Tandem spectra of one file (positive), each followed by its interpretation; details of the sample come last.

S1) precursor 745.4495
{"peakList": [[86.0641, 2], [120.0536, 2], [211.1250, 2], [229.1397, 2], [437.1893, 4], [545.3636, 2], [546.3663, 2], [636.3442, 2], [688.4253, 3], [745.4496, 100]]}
Formula: undetermined. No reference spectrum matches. Observed at 4.5 min.

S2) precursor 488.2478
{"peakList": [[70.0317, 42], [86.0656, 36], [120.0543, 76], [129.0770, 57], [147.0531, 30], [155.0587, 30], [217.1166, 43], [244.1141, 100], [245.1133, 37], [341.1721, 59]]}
Formula: undetermined. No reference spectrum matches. Observed at 2.4 min.

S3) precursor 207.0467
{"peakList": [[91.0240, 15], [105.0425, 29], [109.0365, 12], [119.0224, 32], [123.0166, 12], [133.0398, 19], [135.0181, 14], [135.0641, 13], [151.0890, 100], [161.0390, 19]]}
Formula: undetermined. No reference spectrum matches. Observed at 3.5 min.

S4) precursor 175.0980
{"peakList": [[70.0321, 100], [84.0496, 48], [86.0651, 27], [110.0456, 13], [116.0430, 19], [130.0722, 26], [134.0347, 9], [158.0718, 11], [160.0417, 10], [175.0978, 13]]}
Precursor loses NH3 to 158.0718. Formula: undetermined. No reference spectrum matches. Observed at 0.3 min.

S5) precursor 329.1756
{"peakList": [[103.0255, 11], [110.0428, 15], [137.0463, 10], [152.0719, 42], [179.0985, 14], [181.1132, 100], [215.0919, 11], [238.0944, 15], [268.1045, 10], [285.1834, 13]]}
Formula: undetermined. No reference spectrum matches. Observed at 4.3 min.

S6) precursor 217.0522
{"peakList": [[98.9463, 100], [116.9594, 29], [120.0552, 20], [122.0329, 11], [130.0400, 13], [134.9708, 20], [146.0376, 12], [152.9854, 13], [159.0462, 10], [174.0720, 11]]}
Formula: undetermined. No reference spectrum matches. Observed at 2.0 min.

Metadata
Source: Paenibacillus
Instrument: impact HD
Preparation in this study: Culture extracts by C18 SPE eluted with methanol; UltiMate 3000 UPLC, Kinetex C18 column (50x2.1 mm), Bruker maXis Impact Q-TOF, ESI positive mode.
Material: bacterial culture extract
Time: 48 h
Treatment: coffee extract
Medium: Nutrient Broth
Title: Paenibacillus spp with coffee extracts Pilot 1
